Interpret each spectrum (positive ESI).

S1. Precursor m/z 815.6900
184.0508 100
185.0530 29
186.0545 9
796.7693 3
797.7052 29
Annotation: Ion formula probably C47H94N2O6P+. The selected precursor is its M+2 isotope peak. Elutes at 23.1 min.

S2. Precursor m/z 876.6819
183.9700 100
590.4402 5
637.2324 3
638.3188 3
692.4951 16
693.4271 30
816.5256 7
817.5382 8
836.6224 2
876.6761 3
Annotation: Ion formula probably C52H95NO7P+. This scan alone may not settle the call. Some main peaks are unassigned, so the spectrum may be mixed. Elutes at 23.1 min.

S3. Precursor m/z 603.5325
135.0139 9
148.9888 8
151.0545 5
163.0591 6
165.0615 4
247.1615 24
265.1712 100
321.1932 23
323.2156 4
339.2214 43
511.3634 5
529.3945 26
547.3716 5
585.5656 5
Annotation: The ion is C39H71O4+. This scan alone may not settle the call. Some main peaks are unassigned, so the spectrum may be mixed. Elutes at 23.3 min.

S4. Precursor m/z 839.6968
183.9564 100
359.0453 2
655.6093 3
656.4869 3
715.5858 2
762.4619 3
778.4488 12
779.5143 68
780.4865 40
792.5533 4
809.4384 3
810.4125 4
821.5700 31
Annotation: The ion is C49H96N2O6P+. This scan alone may not settle the call. Some main peaks are unassigned, so the spectrum may be mixed. Elutes at 23.4 min.

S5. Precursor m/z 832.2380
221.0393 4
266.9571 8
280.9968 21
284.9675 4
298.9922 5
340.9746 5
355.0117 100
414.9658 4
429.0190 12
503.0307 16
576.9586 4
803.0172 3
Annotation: Likely siloxane background ion. This scan alone may not settle the call. Estimated probability 0.93. Elutes at 23.4 min.

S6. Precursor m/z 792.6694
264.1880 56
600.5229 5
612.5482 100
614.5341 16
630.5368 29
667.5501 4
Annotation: Likely formula C48H91NO8 ([M+H-H2O]+, ion C48H90NO7+). This scan alone may not settle the call. Estimated probability 0.75. Elutes at 23.5 min.

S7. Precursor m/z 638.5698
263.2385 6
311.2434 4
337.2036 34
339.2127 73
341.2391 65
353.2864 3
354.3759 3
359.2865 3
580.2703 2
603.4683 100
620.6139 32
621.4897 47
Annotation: Ion formula probably C39H76NO5+. This scan alone may not settle the call. Some main peaks are unassigned, so the spectrum may be mixed. Elutes at 23.5 min.

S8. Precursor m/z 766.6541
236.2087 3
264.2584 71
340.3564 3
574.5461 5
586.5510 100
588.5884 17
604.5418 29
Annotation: Tentatively the lipid HexCer 40:1;O2 (C46H89NO8, [M+H-H2O]+). Estimated probability 0.69. Elutes at 23.5 min.

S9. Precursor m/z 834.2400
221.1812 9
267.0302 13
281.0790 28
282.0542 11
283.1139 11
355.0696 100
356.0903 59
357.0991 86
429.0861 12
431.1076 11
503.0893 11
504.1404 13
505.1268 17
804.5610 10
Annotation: Likely siloxane background ion. This scan alone may not settle the call. Estimated probability 0.93. Elutes at 23.5 min.

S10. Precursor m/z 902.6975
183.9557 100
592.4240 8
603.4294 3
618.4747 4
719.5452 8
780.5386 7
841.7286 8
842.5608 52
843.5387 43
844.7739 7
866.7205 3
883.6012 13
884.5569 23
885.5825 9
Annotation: Ion formula probably C54H97NO7P+. This scan alone may not settle the call. Elutes at 23.6 min.

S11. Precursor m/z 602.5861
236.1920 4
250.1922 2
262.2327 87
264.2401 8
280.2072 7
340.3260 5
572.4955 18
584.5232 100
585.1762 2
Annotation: The ion is C40H76NO2+. This scan alone may not settle the call. Some main peaks are unassigned, so the spectrum may be mixed. Elutes at 23.6 min.

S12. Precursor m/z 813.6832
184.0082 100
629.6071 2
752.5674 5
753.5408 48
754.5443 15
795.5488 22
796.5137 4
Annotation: Tentatively the lipid SM 42:2;O2 (C47H93N2O6P, [M+H]+). This scan alone may not settle the call. Estimated probability 0.67. Elutes at 23.7 min.

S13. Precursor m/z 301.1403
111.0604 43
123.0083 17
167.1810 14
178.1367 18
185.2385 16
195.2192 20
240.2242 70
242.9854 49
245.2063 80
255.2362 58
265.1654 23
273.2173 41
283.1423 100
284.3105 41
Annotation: Ion formula probably C16H22NaO4+. Elutes at 23.7 min.

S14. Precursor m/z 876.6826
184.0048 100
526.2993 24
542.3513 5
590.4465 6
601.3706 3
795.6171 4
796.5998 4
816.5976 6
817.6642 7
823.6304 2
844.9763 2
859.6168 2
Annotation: Ion formula probably C52H95NO7P+. This scan alone may not settle the call. Elutes at 23.7 min.

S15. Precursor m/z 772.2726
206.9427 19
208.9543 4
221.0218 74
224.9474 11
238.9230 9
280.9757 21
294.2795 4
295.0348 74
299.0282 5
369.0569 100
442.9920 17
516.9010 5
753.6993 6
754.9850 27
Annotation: Likely siloxane background ion. This scan alone may not settle the call. Estimated probability 0.93. Elutes at 23.8 min.

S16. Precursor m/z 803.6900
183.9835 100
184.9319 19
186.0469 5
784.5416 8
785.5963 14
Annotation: Ion formula probably C46H94N2O6P+. The selected precursor is its M+2 isotope peak. Elutes at 23.9 min.

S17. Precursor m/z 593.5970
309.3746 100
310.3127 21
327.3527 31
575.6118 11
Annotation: Ion formula probably C38H77N2O2+. This scan alone may not settle the call. Some main peaks are unassigned, so the spectrum may be mixed. Elutes at 23.9 min.

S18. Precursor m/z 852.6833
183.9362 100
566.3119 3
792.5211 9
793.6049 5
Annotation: Ion formula probably C50H95NO7P+. This scan alone may not settle the call. Some main peaks are unassigned, so the spectrum may be mixed. Elutes at 23.9 min.

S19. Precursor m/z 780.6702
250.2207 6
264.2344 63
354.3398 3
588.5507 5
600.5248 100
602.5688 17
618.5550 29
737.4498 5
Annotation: The ion is C47H90NO7+. This scan alone may not settle the call. Elutes at 24.0 min.

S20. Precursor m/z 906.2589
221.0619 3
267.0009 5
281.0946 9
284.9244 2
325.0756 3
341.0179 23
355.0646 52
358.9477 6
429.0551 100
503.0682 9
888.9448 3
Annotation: Likely siloxane background ion. This scan alone may not settle the call. Estimated probability 0.93. Elutes at 24.1 min.

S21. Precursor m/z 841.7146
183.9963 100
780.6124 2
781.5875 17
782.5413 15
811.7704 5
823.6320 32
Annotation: Ion formula probably C49H98N2O6P+. This scan alone may not settle the call. Elutes at 24.1 min.

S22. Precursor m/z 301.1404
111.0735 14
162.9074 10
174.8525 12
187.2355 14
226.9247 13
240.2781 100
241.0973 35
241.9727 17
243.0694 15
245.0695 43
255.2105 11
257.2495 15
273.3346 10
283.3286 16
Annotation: The ion is C16H22NaO4+. Another ion of the same compound would help confirm this. Elutes at 24.1 min.

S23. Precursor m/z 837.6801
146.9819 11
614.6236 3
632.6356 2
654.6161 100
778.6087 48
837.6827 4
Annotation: Mass differences fit C3H9N to 778.6087. Likely the lipid SM 42:1;O2 (C47H95N2O6P, [M+Na]+). Estimated probability 0.83. Elutes at 24.3 min.

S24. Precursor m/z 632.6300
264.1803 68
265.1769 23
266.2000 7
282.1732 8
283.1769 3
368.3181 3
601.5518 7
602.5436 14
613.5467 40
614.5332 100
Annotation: The ion is C42H82NO2+. This scan alone may not settle the call. Some main peaks are unassigned, so the spectrum may be mixed. Elutes at 24.4 min.

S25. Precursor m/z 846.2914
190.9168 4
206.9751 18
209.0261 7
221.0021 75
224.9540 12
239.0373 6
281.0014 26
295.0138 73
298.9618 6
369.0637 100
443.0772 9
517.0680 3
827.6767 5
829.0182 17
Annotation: Likely siloxane background ion. This scan alone may not settle the call. Estimated probability 0.93. Elutes at 24.4 min.

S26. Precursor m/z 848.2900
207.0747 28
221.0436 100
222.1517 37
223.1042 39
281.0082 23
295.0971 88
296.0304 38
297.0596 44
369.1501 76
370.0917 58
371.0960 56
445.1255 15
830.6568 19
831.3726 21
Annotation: Likely siloxane background ion. This scan alone may not settle the call. Estimated probability 0.93. Elutes at 24.5 min.

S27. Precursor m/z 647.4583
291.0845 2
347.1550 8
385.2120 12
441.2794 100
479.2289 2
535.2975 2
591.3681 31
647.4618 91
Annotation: The ion is C42H64O3P+. This scan alone may not settle the call. Elutes at 24.5 min.

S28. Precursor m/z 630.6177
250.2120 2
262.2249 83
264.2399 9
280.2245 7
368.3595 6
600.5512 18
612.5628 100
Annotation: The ion is C42H80NO2+. This scan alone may not settle the call. Some main peaks are unassigned, so the spectrum may be mixed. Elutes at 24.6 min.

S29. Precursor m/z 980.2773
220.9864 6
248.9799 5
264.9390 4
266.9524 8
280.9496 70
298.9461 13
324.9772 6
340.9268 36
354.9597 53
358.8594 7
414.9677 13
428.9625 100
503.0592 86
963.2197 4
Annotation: Likely formula C45H51NO22 ([M+Na]+, ion C45H51NNaO22+). This scan alone may not settle the call. Estimated probability 0.92. Elutes at 24.6 min.

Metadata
Source: Homo sapiens
Acquired on: LTQ Velos ETD
Clinical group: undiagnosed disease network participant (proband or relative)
Material: blood plasma
Method: LC-MS/MS lipidomics positive mode
Title: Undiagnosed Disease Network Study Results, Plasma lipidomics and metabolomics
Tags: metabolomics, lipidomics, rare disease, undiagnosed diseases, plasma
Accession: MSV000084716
